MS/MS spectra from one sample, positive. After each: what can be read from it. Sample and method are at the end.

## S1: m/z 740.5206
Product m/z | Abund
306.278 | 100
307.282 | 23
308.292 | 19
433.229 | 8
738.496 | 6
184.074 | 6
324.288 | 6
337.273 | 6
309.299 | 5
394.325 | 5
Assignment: Tentatively LNAPE 18:2/N-18:2, CCCCCC=CCC=CCCCCCCCC(=O)NCCOP(=O)(O)OCC(O)COC(=O)CCCCCCCC=CCC=CCCCCC or a related isomer (C41H74NO8P, [M+H]+). It comes off at 8.6 min.
Peaks:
- 184.074 C5H15NO4P+
- 306.278 C20H36NO+
- 324.288 C20H38NO2+
- 337.273 C21H37O3+
Possible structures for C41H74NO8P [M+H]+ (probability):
- LNAPE 18:2/N-18:2, CCCCCC=CCC=CCCCCCCCC(=O)NCCOP(=O)(O)OCC(O)COC(=O)CCCCCCCC=CCC=CCCCCC, p=0.59
- other, p=0.41

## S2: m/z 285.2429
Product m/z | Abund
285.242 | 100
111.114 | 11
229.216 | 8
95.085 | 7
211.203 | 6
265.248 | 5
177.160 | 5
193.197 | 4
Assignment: Ion formula probably C17H33O3+. It comes off at 7.9 min.

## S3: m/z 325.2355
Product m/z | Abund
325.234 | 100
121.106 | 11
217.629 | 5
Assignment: Composition C17H34NaO4+; not identified further. This ion alone may not settle the call. It comes off at 7.9 min.

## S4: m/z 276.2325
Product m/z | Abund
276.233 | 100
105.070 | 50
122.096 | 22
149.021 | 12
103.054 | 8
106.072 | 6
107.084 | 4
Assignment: [M+H]+ of C18H29NO; best candidate, uncertain: phenylethylamide 275, CCCCCCCCCC(=O)NCCc1ccccc1. Class: Fatty Acyls. It comes off at 7.7 min.
Peaks:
- 103.054 C8H7+
- 105.070 C8H9+
- 122.096 C8H12N+
- 276.233 precursor
Possible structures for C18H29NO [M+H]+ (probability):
- phenylethylamide 275, CCCCCCCCCC(=O)NCCc1ccccc1, p=0.57
- other, p=0.43

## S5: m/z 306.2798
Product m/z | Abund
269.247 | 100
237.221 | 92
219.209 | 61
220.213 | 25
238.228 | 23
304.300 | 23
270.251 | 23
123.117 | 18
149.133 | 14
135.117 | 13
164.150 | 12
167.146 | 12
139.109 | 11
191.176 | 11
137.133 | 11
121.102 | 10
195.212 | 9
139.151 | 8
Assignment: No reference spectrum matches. Formula: undetermined. Low-mass fragments fit 149.133 C11H17+, 137.133 C10H17+, 135.117 C10H15+, 123.117 C9H15+, 121.102 C9H13+. It comes off at 8.5 min.

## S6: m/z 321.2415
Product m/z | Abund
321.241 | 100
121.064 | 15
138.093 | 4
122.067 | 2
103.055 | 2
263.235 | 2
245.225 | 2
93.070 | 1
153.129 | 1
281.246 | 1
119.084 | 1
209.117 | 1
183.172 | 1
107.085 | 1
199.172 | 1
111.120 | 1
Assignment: Likely formula C18H34O3 ([M+Na]+, ion C18H34NaO3+). It comes off at 7.5 min.
Peaks:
- 93.070 C7H9+
- 121.064 C8H9O+
- 321.241 precursor
Possible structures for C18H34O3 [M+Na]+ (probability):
- FA 18:1+1O, CCCCCCCCC1OC1CCCCCCCC(=O)O, p=0.14
- other, p=0.86

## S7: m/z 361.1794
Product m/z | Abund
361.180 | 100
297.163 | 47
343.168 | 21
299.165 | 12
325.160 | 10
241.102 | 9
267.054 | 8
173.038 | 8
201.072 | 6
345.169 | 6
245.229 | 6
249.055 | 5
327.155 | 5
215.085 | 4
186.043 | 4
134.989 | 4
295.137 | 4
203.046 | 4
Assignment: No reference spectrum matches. Ranked ion formulas (unconfirmed): C24H25O3+ (59% of fragment height); C16H29N2O5S+ (63% of fragment height). Assuming C24H25O3+: fragments: 343.168 C24H23O2+, 325.160 C24H21O+, 297.163 C23H21+, 249.055 C16H9O3+, 241.102 C19H13+, 215.085 C17H11+. Losses from the precursor: H2O to 343.168, CH2O2 + H2O to 297.163. It comes off at 7.5 min.

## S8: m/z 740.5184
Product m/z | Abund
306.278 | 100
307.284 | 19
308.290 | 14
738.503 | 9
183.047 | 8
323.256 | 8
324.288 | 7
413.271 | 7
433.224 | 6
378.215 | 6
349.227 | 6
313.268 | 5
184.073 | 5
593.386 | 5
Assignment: Tentatively LNAPE 18:2/N-18:2, CCCCCC=CCC=CCCCCCCCC(=O)NCCOP(=O)(O)OCC(O)COC(=O)CCCCCCCC=CCC=CCCCCC or a related isomer (C41H74NO8P, [M+H]+). It comes off at 8.0 min.
Peaks:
- 184.073 C5H15NO4P+
- 306.278 C20H36NO+
- 323.256 C20H35O3+
- 324.288 C20H38NO2+
Possible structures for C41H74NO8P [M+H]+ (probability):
- LNAPE 18:2/N-18:2, CCCCCC=CCC=CCCCCCCCC(=O)NCCOP(=O)(O)OCC(O)COC(=O)CCCCCCCC=CCC=CCCCCC, p=0.58
- other, p=0.42

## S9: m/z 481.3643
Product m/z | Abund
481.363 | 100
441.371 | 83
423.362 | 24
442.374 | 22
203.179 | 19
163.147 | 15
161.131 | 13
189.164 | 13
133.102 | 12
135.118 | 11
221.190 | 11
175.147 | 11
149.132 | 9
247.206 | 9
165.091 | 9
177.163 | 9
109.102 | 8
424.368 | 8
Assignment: Likely formula C30H50O3 ([M+Na]+, ion C30H50NaO3+). It comes off at 8.2 min.
Peaks:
- 109.102 C8H13+
- 133.102 C10H13+
- 149.132 C11H17+
- 165.091 C10H13O2+
- 175.147 C13H19+
- 177.163 C13H21+
- 189.164 C14H21+
- 203.179 C15H23+
- 221.190 C15H25O+
- 247.206 C17H27O+
- 423.362 C30H47O+
- 481.363 precursor

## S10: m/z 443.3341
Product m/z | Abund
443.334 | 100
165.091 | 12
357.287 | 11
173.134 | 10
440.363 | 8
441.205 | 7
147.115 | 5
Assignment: Ion formula probably C29H44FO2+. It comes off at 8.7 min.

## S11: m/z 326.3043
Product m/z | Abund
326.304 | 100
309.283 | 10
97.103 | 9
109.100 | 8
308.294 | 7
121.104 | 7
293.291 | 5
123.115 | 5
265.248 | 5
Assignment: Composition C20H40NO2+; not identified further. It comes off at 8.8 min.

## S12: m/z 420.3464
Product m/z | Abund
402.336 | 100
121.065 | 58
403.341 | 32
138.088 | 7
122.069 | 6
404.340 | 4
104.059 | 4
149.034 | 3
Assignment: Tentatively 12-hydroxy-N-[2-(4-hydroxyphenyl)ethyl]octadecanamide, CCCCCCC(O)CCCCCCCCCCC(=O)NCCc1ccc(O)cc1 or a related isomer (C26H45NO3, [M+H]+). It comes off at 8.0 min.
Peaks:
- 121.065 C8H9O+
- 402.336 C26H44NO2+
Possible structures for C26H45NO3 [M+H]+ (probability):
- 12-hydroxy-N-[2-(4-hydroxyphenyl)ethyl]octadecanamide, CCCCCCC(O)CCCCCCCCCCC(=O)NCCc1ccc(O)cc1, p=0.26
- other, p=0.74

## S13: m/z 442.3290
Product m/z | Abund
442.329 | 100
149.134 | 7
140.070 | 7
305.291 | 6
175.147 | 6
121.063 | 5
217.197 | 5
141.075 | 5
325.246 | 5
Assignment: Composition C26H45NNaO3+; not identified further. This ion alone may not settle the call. It comes off at 8.0 min.

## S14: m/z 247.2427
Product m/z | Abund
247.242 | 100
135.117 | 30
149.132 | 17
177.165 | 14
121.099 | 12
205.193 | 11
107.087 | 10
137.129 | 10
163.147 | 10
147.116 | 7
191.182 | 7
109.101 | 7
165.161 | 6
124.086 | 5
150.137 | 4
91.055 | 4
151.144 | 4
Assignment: Composition C18H31+; not identified further. This scan alone may not settle the call. It comes off at 8.1 min.
Peaks:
- 91.055 C7H7+
- 109.101 C8H13+
- 135.117 C10H15+
- 147.116 C11H15+
- 149.132 C11H17+
- 177.165 C13H21+
- 247.242 precursor

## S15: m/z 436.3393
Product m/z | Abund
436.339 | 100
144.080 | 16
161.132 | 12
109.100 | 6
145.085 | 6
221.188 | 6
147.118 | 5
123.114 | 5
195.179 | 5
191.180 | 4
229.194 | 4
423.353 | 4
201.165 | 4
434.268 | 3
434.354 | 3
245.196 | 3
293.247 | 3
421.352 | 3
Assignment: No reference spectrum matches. Formula: undetermined. Low-mass fragments fit 161.132 C12H17+, 144.080 C10H10N+. It comes off at 8.3 min.

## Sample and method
Organism: Homo sapiens
Instrument: maXis
Study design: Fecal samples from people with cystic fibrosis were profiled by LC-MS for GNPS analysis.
Run details: material: feces; clinical group: cystic fibrosis
Study: CF Fecal study
Keywords: cystic fibrosis, fecal
